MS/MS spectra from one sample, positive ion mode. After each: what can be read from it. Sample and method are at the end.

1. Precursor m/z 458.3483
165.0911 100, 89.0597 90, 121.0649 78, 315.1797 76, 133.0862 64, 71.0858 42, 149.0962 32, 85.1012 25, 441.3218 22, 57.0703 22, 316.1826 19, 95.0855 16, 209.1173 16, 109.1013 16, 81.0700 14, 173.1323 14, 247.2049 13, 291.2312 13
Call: Tentatively CCCCCCCCCc1ccc(OCCOCCOCCOCCOCCO)cc1 or a related isomer (C25H44O6, [M+NH4]+). Likely class: Benzene and substituted derivatives. Estimated probability 0.51. tR 5.5 min.
Chance of each structure for C25H44O6 [M+NH4]+: 0.28 CCCCCCC(C)(C)c1ccc(OCCOCCOCCOCCOCCO)cc1 | 0.14 CCCCCCCCCc1ccc(OCCOCCOCCOCCOCCO)cc1 | 0.58 other
Annotated peaks: 441.3218 = C25H45O6+ (loss of NH3) | 315.1797 = C16H27O6+ | 247.2049 = C17H27O+ | 209.1173 = C12H17O3+ | 173.1323 = C13H17+ | 165.0911 = C10H13O2+ | 149.0962 = C10H13O+ | 121.0649 = C8H9O+ | 109.1013 = C8H13+ | 95.0855 = C7H11+ | 85.1012 = C6H13+ | 81.0700 = C6H9+ | 71.0858 = C5H11+ | 57.0703 = C4H9+

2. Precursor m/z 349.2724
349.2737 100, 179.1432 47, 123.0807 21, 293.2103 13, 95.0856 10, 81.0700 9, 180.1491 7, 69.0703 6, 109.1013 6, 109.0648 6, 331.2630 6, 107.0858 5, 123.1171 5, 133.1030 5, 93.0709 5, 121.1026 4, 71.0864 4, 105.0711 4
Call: C22H37O3+; most likely C22H36O3 as [M+H]+. No structure assigned. A better scan would help confirm this. Estimated probability 0.76. tR 5.5 min.
Chance of each structure for C22H36O3 [M+H]+: 0.31 12,15-Epoxy-13,14-dimethyleicosa-10,12,14-trienoic acid, CCCCCc1oc(C=CCCCCCCCCC(=O)O)c(C)c1C | 0.69 other
Annotated peaks: 349.2737 = C22H37O3+ precursor | 331.2630 = C22H35O2+ (loss of H2O) | 293.2103 = C18H29O3+ (loss of C4H8) | 179.1432 = C12H19O+ | 123.1171 = C9H15+ | 123.0807 = C8H11O+ | 109.1013 = C8H13+ | 109.0648 = C7H9O+ | 107.0858 = C8H11+ | 105.0711 = C8H9+ | 95.0856 = C7H11+ | 93.0709 = C7H9+ | 81.0700 = C6H9+ | 71.0864 = C5H11+ | 69.0703 = C5H9+

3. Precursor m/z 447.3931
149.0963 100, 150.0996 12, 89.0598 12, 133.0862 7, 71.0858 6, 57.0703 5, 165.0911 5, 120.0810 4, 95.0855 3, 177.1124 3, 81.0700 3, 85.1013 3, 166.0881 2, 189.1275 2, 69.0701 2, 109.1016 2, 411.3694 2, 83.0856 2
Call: Formula candidates: C28H51N2O2+ 0.21. Low-mass fragments fit 89.0598 C4H9O2+, 71.0858 C5H11+, 57.0703 C4H9+. tR 5.5 min.

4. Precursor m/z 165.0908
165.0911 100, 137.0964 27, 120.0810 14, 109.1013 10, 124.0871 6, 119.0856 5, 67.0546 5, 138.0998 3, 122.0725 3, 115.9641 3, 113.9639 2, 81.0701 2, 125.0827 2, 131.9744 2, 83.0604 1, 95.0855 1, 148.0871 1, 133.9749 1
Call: Mass differences fit CO to 137.0964, CH2O2 to 119.0856. Low-mass fragments fit 120.0810 C8H10N+, 119.0856 C9H11+, 109.1013 C8H13+, 81.0701 C6H9+, 67.0546 C5H7+. tR 5.5 min.

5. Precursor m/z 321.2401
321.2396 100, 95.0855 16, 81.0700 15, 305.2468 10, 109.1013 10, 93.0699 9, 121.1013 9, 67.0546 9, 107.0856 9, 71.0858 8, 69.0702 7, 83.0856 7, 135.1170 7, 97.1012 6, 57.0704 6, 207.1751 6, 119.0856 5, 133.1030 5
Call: Ion formula probably C18H34NaO3+. Estimated probability 0.89. tR 5.5 min.
Annotated peaks: 321.2396 = C18H34NaO3+ precursor | 207.1751 = C14H23O+ | 135.1170 = C10H15+ | 121.1013 = C9H13+ | 119.0856 = C9H11+ | 109.1013 = C8H13+ | 107.0856 = C8H11+ | 97.1012 = C7H13+ | 95.0855 = C7H11+ | 93.0699 = C7H9+ | 83.0856 = C6H11+ | 81.0700 = C6H9+ | 71.0858 = C5H11+ | 69.0702 = C5H9+ | 67.0546 = C5H7+ | 57.0704 = C4H9+

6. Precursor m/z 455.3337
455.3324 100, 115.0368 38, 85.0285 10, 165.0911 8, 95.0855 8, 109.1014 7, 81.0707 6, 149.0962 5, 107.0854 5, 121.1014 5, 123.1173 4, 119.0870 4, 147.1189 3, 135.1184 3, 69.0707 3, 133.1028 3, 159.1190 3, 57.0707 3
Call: Ion formula probably C24H48NaO6+. Estimated probability 0.70. tR 5.5 min.
Annotated peaks: 455.3324 = C24H48NaO6+ precursor | 165.0911 = C10H13O2+ | 149.0962 = C10H13O+ | 123.1173 = C9H15+ | 121.1014 = C9H13+ | 115.0368 = C3H8NaO3+ | 109.1014 = C8H13+ | 107.0854 = C8H11+ | 95.0855 = C7H11+ | 85.0285 = C4H5O2+ | 81.0707 = C6H9+ | 69.0707 = C5H9+ | 57.0707 = C4H9+

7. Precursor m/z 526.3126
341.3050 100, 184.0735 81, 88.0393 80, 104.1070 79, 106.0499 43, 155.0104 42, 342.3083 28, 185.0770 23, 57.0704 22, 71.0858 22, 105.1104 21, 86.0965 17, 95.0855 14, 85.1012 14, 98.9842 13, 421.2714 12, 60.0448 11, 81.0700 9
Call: A weak lead: LPS 18:0, C24H48NO9P, [M+H]+. A better scan would help confirm this. Estimated probability 0.63. tR 5.5 min.
Annotated peaks: 421.2714 = C21H42O6P+ | 341.3050 = C21H41O3+ | 184.0735 = C5H15NO4P+ | 155.0104 = C3H8O5P+ | 106.0499 = C3H8NO3+ | 104.1070 = C5H14NO+ | 98.9842 = H4O4P+ | 95.0855 = C7H11+ | 88.0393 = C3H6NO2+ | 86.0965 = C5H12N+ | 85.1012 = C6H13+ | 81.0700 = C6H9+ | 71.0858 = C5H11+ | 60.0448 = C2H6NO+ | 57.0704 = C4H9+

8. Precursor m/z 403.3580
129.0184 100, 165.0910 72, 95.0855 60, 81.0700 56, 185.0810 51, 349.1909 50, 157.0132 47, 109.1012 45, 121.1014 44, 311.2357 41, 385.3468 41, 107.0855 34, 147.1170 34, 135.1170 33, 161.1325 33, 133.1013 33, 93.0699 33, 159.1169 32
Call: Mass differences fit H2O to 385.3468. Low-mass fragments fit 161.1325 C12H17+, 159.1169 C12H15+, 147.1170 C11H15+, 135.1170 C10H15+, 133.1013 C10H13+, 121.1014 C9H13+, 109.1012 C8H13+, 107.0855 C8H11+, 95.0855 C7H11+, 93.0699 C7H9+, 81.0700 C6H9+. tR 5.5 min.

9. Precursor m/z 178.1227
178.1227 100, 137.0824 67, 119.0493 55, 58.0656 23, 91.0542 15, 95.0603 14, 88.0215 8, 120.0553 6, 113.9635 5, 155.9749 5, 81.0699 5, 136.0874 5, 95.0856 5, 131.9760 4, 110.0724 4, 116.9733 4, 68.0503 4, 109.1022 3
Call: C11H16NO+; most likely C11H16NO as [M]+. No structure assigned. Estimated probability 0.75. tR 5.6 min.
Chance of each structure for C11H16NO [M]+: 0.34 (2-formylphenyl)methyl-trimethylazanium, C[N+](C)(C)Cc1ccccc1C=O | 0.18 trimethyl(phenacyl)azanium, C[N+](C)(C)CC(=O)c1ccccc1 | 0.16 (3-formylphenyl)methyl-trimethylazanium, C[N+](C)(C)Cc1cccc(C=O)c1 | 0.05 (4-formylphenyl)methyl-trimethylazanium, C[N+](C)(C)Cc1ccc(C=O)cc1 | 0.27 other
Annotated peaks: 178.1227 = C11H16NO+ precursor | 137.0824 = C8H11NO+• | 119.0493 = C8H7O+ (loss of C3H9N) | 109.1022 = C8H13+ (loss of C3H3NO) | 95.0856 = C7H11+ (loss of C4H5NO) | 91.0542 = C7H7+ (loss of C4H9NO) | 81.0699 = C6H9+ (loss of C5H7NO) | 68.0503 = C4H6N+ | 58.0656 = C3H8N+

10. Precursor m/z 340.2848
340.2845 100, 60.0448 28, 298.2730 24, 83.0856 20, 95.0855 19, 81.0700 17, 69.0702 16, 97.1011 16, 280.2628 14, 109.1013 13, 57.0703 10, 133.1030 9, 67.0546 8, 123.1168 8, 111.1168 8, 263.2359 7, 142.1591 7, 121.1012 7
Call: C20H38NO3+; most likely C20H37NO3 as [M+H]+. No structure assigned. Likely class: Fatty Acyls. Estimated probability 0.79. tR 5.6 min.
Annotated peaks: 340.2845 = C20H38NO3+ precursor | 298.2730 = C18H36NO2+ (loss of C2H2O) | 280.2628 = C18H34NO+ (loss of C2H4O2) | 263.2359 = C18H31O+ (loss of C2H7NO2) | 142.1591 = C9H20N+ | 123.1168 = C9H15+ | 121.1012 = C9H13+ | 111.1168 = C8H15+ | 109.1013 = C8H13+ | 97.1011 = C7H13+ | 95.0855 = C7H11+ | 83.0856 = C6H11+ | 81.0700 = C6H9+ | 69.0702 = C5H9+ | 67.0546 = C5H7+ | 60.0448 = C2H6NO+ | 57.0703 = C4H9+

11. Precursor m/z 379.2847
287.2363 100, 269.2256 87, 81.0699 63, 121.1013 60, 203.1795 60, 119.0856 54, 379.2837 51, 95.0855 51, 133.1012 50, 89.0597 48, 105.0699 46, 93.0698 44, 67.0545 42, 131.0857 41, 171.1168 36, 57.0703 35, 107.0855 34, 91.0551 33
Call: C23H39O4+; most likely C23H38O4 as [M+H]+. No structure assigned. Likely class: Glycerolipids. Estimated probability 0.98. tR 5.6 min.
Annotated peaks: 379.2837 = C23H39O4+ precursor | 287.2363 = C20H31O+ (loss of C3H8O3) | 269.2256 = C20H29+ | 203.1795 = C15H23+ | 171.1168 = C13H15+ | 133.1012 = C10H13+ | 131.0857 = C10H11+ | 121.1013 = C9H13+ | 119.0856 = C9H11+ | 107.0855 = C8H11+ | 105.0699 = C8H9+ | 95.0855 = C7H11+ | 93.0698 = C7H9+ | 91.0551 = C7H7+ | 81.0699 = C6H9+ | 67.0545 = C5H7+ | 57.0703 = C4H9+

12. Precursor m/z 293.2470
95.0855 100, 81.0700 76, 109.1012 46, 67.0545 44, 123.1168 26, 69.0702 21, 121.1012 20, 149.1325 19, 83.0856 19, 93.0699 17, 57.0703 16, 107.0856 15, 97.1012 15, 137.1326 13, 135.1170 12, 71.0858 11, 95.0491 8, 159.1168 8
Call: A weak lead: FA 18:3 methyl ester, C19H32O2, [M+H]+. Estimated probability 0.58. tR 5.6 min.
Annotated peaks: 159.1168 = C12H15+ | 149.1325 = C11H17+ | 137.1326 = C10H17+ | 135.1170 = C10H15+ | 123.1168 = C9H15+ | 121.1012 = C9H13+ | 109.1012 = C8H13+ | 107.0856 = C8H11+ | 97.1012 = C7H13+ | 95.0855 = C7H11+ | 95.0491 = C6H7O+ | 93.0699 = C7H9+ | 83.0856 = C6H11+ | 81.0700 = C6H9+ | 71.0858 = C5H11+ | 69.0702 = C5H9+ | 67.0545 = C5H7+ | 57.0703 = C4H9+

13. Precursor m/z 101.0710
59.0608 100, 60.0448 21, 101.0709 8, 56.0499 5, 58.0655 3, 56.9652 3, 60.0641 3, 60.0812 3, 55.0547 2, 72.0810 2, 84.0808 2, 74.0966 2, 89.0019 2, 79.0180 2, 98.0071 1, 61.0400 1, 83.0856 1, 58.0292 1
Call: C4H9N2O+; most likely C4H8N2O as [M+H]+. No structure assigned. Estimated probability 0.79. tR 5.6 min.
Chance of each structure for C4H8N2O [M+H]+: 0.19 N-(1-aminoethenyl)acetamide, C=C(N)NC(C)=O | 0.07 N-(methyliminomethyl)acetamide, CN=CNC(C)=O | 0.74 other
Annotated peaks: 101.0709 = C4H9N2O+ precursor | 60.0448 = C2H6NO+ (loss of C2H3N) | 59.0608 = C2H7N2+ (loss of C2H2O) | 56.0499 = C3H6N+ (loss of CH3NO)

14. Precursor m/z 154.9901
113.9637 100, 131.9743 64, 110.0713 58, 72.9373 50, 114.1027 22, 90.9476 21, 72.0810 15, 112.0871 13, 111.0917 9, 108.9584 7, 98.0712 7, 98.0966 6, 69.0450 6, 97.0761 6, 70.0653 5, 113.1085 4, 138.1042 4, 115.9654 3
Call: Probably not a sample metabolite as such: iron adduct ion, FeC4H7N2O+. Estimated probability 0.95. tR 5.6 min.

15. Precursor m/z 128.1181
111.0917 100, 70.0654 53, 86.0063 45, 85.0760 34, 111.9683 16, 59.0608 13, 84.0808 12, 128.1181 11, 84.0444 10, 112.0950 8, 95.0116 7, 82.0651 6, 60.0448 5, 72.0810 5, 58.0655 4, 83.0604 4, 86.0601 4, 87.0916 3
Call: C6H14N3+; most likely C6H13N3 as [M+H]+. No structure assigned. Estimated probability 0.80. tR 5.6 min.
Annotated peaks: 128.1181 = C6H14N3+ precursor | 111.0917 = C6H11N2+ (loss of NH3) | 85.0760 = C4H9N2+ (loss of C2H5N) | 84.0808 = C5H10N+ (loss of CH4N2) | 83.0604 = C4H7N2+ (loss of C2H7N) | 82.0651 = C5H8N+ (loss of CH6N2) | 72.0810 = C4H10N+ (loss of C2H4N2) | 70.0654 = C4H8N+ (loss of C2H6N2) | 59.0608 = C2H7N2+ (loss of C4H7N) | 58.0655 = C3H8N+ (loss of C3H6N2)

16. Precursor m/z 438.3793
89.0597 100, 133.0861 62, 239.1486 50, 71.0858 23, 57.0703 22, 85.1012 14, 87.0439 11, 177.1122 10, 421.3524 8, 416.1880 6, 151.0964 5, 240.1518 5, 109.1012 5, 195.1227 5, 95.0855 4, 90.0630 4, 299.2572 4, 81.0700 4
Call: C23H52NO6+; most likely C23H48O6 as [M+NH4]+. No structure assigned. Likely class: Organooxygen compounds. Estimated probability 0.88. tR 5.6 min.
Chance of each structure for C23H48O6 [M+NH4]+: 0.30 2-[2-[2-[2-(2-tridecoxyethoxy)ethoxy]ethoxy]ethoxy]ethanol, CCCCCCCCCCCCCOCCOCCOCCOCCOCCO | 0.07 CCCCCCCCCCCC(C)OCCOCCOCCOCCOCCO (in silico) | 0.63 other
Annotated peaks: 421.3524 = C23H49O6+ (loss of NH3) | 239.1486 = C10H23O6+ | 195.1227 = C8H19O5+ | 151.0964 = C6H15O4+ | 109.1012 = C8H13+ | 95.0855 = C7H11+ | 87.0439 = C4H7O2+ | 85.1012 = C6H13+ | 71.0858 = C5H11+ | 57.0703 = C4H9+

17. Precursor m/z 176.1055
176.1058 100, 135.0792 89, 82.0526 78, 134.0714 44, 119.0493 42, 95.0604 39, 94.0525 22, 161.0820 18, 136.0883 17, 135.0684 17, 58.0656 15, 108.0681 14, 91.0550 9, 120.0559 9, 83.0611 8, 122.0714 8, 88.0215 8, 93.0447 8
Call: Ion formula probably C11H14NO+. A better scan would help confirm this. tR 5.6 min.

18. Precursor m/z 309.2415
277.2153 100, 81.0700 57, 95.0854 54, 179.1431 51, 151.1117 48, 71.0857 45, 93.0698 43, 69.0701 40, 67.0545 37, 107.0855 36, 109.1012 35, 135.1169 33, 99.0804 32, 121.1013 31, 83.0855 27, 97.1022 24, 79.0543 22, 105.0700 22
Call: Probably FA 18:3;O methyl ester, C19H32O3, as [M+H]+. Estimated probability 0.74. tR 5.6 min.
Annotated peaks: 277.2153 = C18H29O2+ (loss of CH4O) | 179.1431 = C12H19O+ | 151.1117 = C10H15O+ | 135.1169 = C10H15+ | 121.1013 = C9H13+ | 109.1012 = C8H13+ | 107.0855 = C8H11+ | 105.0700 = C8H9+ | 99.0804 = C6H11O+ | 97.1022 = C7H13+ | 95.0854 = C7H11+ | 93.0698 = C7H9+ | 83.0855 = C6H11+ | 81.0700 = C6H9+ | 79.0543 = C6H7+ | 71.0857 = C5H11+ | 69.0701 = C5H9+ | 67.0545 = C5H7+

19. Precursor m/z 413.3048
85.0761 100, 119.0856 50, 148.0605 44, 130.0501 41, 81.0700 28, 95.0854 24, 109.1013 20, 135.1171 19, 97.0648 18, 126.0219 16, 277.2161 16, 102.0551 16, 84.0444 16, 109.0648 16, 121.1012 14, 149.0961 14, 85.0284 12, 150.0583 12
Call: Ion formula probably C27H41O3+. A better scan would help confirm this. tR 5.6 min.

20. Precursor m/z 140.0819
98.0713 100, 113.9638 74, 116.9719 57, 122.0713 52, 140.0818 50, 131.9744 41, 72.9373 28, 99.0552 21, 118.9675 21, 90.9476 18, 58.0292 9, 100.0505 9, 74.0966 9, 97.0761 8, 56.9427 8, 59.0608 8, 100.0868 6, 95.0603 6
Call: C6H10N3O+; most likely C6H9N3O as [M+H]+. No structure assigned. tR 5.6 min.

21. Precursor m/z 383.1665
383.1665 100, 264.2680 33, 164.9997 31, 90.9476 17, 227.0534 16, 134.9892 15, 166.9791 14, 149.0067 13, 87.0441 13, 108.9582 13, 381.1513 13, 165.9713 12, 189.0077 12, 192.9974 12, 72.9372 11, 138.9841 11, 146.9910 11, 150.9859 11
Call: Probably not a sample metabolite as such: iron adduct ion, FeC14H35N2O4S+. Estimated probability 0.77. tR 5.7 min.

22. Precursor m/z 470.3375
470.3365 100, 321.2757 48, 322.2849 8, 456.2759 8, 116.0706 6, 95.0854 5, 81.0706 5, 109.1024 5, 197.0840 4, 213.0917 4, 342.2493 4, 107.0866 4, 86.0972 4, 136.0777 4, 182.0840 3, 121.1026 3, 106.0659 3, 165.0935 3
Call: Low-mass fragments fit 116.0706 C5H10NO2+, 107.0866 C8H11+, 106.0659 C7H8N+, 95.0854 C7H11+, 86.0972 C5H12N+, 81.0706 C6H9+. tR 5.7 min.

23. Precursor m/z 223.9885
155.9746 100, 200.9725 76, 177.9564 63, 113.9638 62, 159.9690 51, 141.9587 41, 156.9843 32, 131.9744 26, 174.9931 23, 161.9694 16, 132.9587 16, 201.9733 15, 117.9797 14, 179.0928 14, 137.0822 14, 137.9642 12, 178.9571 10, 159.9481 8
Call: Reads as inorganic or metal-containing ion. Estimated probability 0.80. tR 5.7 min.

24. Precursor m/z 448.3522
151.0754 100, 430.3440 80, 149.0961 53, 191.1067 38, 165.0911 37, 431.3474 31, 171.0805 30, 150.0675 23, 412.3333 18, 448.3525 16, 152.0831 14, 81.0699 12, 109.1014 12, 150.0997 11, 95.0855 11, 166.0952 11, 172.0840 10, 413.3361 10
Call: Ion formula probably C28H47O4+. The selected precursor is its M+1 isotope peak. Estimated probability 0.72. tR 5.7 min.

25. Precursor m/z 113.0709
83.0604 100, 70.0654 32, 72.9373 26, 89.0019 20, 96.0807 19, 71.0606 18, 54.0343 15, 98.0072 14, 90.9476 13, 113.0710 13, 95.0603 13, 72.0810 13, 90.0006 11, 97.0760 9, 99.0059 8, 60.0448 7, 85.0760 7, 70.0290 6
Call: C5H9N2O+; most likely C5H8N2O as [M+H]+. No structure assigned. Estimated probability 0.76. tR 5.7 min.
Annotated peaks: 113.0710 = C5H9N2O+ precursor | 95.0603 = C5H7N2+ (loss of H2O) | 85.0760 = C4H9N2+ (loss of CO) | 83.0604 = C4H7N2+ (loss of CH2O) | 71.0606 = C3H7N2+ (loss of C2H2O) | 70.0654 = C4H8N+ (loss of HNCO) | 70.0290 = C3H4NO+ (loss of C2H5N) | 60.0448 = C2H6NO+ (loss of C3H3N) | 54.0343 = C3H4N+ (loss of C2H5NO)

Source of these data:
Species: Mus musculus
MS platform: Q-Exactive
Preparation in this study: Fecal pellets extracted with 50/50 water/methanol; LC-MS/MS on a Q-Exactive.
Setting: On counter
Extract: 50/50 water/methanol
Treatment: room air control
Material: feces
Dose: 8 weeks
Cage: 3
Latitude and longitude as deposited: 32.84 N, 117.26 W
Time: collection 3
Medium: high-fat diet
Genotype: LDLR knockout
Study: Mouse Fecal Metabolites
